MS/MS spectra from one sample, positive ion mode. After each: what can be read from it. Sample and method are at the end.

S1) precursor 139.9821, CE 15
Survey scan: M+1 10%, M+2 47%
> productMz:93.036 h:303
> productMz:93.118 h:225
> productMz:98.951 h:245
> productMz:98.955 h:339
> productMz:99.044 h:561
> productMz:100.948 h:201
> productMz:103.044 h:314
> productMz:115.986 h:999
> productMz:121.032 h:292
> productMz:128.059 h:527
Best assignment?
Likely inorganic or metal-containing ion. A better scan would help confirm this. RT = 14.5 min

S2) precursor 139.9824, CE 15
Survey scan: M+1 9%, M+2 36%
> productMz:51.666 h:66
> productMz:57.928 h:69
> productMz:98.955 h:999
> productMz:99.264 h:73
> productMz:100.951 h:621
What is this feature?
Likely inorganic or metal-containing ion. A better scan would help confirm this. RT = 14.7 min

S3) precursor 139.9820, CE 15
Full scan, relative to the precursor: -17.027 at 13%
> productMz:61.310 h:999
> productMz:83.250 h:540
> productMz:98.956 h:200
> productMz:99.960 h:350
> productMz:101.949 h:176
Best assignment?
Likely inorganic or metal-containing ion. A better scan would help confirm this. RT = 14.7 min

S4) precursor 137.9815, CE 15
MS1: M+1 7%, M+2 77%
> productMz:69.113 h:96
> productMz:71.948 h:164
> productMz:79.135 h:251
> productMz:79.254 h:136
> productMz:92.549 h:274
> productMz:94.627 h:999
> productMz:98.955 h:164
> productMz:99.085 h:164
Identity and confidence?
Likely inorganic or metal-containing ion. A better scan would help confirm this. RT = 14.8 min

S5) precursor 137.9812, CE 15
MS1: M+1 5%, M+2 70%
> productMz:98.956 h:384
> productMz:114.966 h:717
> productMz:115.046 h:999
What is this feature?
Likely inorganic or metal-containing ion. A better scan would help confirm this. RT = 14.9 min

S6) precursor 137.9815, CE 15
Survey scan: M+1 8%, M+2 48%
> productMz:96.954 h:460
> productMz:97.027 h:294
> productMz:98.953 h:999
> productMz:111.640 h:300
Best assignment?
Likely inorganic or metal-containing ion. A better scan would help confirm this. RT = 14.9 min

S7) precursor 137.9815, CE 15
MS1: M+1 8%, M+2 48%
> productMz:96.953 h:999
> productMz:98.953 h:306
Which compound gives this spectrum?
Likely inorganic or metal-containing ion. A better scan would help confirm this. RT = 14.9 min

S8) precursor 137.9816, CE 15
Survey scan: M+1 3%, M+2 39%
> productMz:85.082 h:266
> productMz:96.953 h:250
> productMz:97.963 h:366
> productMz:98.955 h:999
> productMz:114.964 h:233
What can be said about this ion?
Likely inorganic or metal-containing ion. RT = 15.0 min

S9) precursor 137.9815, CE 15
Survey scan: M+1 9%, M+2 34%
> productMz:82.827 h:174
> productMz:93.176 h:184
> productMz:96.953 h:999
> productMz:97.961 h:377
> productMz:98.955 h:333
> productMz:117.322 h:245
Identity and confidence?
Likely inorganic or metal-containing ion. RT = 15.0 min

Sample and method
Mass spectrometer: Waters SYNAPT G2-S
